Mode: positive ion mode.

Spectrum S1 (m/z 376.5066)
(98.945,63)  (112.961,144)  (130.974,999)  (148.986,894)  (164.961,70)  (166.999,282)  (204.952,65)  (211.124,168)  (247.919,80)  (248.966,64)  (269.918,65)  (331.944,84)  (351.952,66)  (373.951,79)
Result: Reads as inorganic or metal-containing ion. Confidence 0.80. Eluted at 149 s.

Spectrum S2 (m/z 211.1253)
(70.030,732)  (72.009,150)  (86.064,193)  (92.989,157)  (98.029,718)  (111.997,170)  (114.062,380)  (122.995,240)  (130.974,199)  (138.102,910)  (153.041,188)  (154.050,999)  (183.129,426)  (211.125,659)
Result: No confident match or formula. Eluted at 149 s.

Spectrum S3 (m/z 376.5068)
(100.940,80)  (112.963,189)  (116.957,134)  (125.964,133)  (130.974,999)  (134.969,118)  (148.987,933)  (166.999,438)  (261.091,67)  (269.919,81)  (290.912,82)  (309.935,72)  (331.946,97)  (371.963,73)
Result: Reads as inorganic or metal-containing ion. Confidence 0.80. Eluted at 150 s.

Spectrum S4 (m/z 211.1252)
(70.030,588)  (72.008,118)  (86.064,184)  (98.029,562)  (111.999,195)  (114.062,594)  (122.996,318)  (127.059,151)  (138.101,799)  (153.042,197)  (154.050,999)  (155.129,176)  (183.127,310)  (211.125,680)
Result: Unknown. Eluted at 151 s.

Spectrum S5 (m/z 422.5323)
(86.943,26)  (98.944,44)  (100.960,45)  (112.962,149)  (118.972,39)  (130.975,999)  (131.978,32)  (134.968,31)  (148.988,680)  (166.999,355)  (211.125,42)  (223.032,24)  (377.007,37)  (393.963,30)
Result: Reads as inorganic or metal-containing ion. Confidence 0.80. Eluted at 152 s.

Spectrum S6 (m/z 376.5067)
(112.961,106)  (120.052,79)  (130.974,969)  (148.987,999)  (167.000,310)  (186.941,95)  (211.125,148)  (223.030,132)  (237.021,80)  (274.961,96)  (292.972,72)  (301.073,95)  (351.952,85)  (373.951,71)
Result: Reads as inorganic or metal-containing ion. Confidence 0.80. Eluted at 152 s.

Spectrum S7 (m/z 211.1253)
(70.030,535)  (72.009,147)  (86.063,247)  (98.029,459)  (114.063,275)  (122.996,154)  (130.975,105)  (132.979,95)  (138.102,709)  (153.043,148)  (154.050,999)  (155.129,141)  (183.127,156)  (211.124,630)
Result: No annotation. Eluted at 153 s.

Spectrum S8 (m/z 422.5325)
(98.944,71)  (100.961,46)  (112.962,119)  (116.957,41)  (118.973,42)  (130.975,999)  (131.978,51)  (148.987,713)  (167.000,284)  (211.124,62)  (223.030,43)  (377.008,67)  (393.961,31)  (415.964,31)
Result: Reads as inorganic or metal-containing ion. Confidence 0.80. Eluted at 153 s.

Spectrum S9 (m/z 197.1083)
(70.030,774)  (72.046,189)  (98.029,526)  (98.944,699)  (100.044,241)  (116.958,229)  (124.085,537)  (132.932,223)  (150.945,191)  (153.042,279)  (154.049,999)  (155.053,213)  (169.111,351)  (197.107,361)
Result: No annotation. Eluted at 156 s.

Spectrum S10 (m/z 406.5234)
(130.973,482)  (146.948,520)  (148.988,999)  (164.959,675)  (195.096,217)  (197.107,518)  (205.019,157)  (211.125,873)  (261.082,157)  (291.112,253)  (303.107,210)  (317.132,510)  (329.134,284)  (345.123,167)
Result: Reads as inorganic or metal-containing ion. A better scan would help confirm this. Confidence 0.73. Eluted at 157 s.

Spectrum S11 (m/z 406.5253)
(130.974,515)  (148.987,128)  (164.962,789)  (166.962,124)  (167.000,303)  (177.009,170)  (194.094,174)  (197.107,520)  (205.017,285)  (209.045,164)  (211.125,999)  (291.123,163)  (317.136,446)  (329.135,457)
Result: Reads as inorganic or metal-containing ion. A better scan would help confirm this. Confidence 0.73. Eluted at 159 s.

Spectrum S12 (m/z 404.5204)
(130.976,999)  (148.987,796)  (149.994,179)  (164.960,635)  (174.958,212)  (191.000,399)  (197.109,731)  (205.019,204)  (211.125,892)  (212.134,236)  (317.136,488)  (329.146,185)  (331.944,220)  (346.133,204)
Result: Reads as inorganic or metal-containing ion. A better scan would help confirm this. Confidence 0.58. Eluted at 159 s.

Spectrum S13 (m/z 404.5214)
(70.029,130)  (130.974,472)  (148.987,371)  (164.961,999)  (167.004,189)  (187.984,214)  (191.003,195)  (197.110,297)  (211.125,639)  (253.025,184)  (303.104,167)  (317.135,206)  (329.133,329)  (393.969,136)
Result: Reads as inorganic or metal-containing ion. A better scan would help confirm this. Confidence 0.78. Eluted at 161 s.

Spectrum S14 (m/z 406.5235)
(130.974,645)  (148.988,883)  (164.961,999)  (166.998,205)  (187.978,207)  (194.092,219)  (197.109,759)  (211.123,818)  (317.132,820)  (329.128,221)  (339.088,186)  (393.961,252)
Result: Reads as inorganic or metal-containing ion. A better scan would help confirm this. Confidence 0.73. Eluted at 162 s.

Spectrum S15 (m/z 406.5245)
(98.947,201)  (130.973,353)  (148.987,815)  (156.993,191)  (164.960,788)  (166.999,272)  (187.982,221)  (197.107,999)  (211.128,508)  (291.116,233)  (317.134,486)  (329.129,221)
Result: Reads as inorganic or metal-containing ion. A better scan would help confirm this. Confidence 0.78. Eluted at 175 s.

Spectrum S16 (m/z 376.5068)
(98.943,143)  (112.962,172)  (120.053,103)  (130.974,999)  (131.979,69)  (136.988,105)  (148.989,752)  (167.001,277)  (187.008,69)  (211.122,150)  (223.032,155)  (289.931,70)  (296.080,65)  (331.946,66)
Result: Reads as inorganic or metal-containing ion. Confidence 0.80. Eluted at 183 s.

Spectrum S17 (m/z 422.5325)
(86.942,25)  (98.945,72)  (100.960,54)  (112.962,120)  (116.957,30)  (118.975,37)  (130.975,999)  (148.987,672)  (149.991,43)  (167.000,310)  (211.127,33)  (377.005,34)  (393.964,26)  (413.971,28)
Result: Reads as inorganic or metal-containing ion. Confidence 0.80. Eluted at 183 s.

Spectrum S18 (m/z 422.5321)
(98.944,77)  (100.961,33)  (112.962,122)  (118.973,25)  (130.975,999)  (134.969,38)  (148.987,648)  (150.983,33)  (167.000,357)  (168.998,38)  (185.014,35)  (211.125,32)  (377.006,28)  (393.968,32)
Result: Reads as inorganic or metal-containing ion. Confidence 0.80. Eluted at 185 s.

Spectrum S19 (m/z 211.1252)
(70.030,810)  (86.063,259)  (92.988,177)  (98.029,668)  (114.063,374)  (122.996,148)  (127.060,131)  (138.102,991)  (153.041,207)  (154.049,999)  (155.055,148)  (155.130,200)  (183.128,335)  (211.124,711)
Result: No confident match or formula. Eluted at 185 s.

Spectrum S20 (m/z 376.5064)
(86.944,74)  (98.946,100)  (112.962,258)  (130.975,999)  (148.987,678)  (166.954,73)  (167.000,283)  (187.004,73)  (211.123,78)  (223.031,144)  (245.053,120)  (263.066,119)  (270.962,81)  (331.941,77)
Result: Reads as inorganic or metal-containing ion. A better scan would help confirm this. Confidence 0.74. Eluted at 186 s.

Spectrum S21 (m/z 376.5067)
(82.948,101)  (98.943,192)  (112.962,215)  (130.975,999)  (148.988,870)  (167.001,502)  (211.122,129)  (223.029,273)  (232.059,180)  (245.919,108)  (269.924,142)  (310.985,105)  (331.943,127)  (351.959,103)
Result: Reads as inorganic or metal-containing ion. A better scan would help confirm this. Confidence 0.76. Eluted at 188 s.

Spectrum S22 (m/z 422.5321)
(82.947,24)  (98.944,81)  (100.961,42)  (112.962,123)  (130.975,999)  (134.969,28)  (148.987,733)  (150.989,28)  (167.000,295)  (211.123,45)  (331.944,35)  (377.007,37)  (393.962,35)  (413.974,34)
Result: Reads as inorganic or metal-containing ion. Confidence 0.80. Eluted at 188 s.

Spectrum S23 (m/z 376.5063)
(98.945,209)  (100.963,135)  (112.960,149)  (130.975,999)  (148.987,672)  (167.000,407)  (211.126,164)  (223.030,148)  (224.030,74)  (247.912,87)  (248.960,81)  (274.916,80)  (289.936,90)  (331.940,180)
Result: Reads as inorganic or metal-containing ion. A better scan would help confirm this. Confidence 0.67. Eluted at 189 s.

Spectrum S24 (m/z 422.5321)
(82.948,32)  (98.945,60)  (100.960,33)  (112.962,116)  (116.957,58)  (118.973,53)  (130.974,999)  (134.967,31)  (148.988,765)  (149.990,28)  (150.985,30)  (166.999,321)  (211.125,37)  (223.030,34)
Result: Reads as inorganic or metal-containing ion. Confidence 0.80. Eluted at 189 s.

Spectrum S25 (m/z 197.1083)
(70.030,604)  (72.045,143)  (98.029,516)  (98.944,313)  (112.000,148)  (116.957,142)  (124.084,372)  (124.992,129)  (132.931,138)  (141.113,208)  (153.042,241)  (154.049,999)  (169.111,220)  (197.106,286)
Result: Unassigned. Eluted at 194 s.

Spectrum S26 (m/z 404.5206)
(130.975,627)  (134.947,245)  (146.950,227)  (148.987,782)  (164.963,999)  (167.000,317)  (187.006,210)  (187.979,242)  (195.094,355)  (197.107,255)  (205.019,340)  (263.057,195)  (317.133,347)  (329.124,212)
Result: Reads as inorganic or metal-containing ion. A better scan would help confirm this. Confidence 0.51. Eluted at 201 s.

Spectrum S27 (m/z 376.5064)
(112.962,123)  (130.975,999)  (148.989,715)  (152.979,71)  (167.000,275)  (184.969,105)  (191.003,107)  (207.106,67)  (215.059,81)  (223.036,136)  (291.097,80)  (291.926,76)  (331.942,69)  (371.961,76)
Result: Reads as inorganic or metal-containing ion. Confidence 0.80. Eluted at 220 s.

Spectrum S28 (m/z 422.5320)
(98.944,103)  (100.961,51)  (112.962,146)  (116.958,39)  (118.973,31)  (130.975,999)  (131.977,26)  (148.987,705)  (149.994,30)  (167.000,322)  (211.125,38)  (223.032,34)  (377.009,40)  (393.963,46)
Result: Reads as inorganic or metal-containing ion. Confidence 0.80. Eluted at 221 s.

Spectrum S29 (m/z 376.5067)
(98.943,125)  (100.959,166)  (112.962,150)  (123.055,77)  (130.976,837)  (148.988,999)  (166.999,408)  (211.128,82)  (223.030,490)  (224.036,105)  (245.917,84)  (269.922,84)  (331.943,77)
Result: Reads as inorganic or metal-containing ion. A better scan would help confirm this. Confidence 0.74. Eluted at 222 s.

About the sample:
Mass spectrometer: impact HD
Study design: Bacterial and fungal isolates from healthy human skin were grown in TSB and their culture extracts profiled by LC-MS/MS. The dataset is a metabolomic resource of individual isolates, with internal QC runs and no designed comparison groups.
Run type: pooled QC
Dataset: Human Skin Microbiome Isolates
Repository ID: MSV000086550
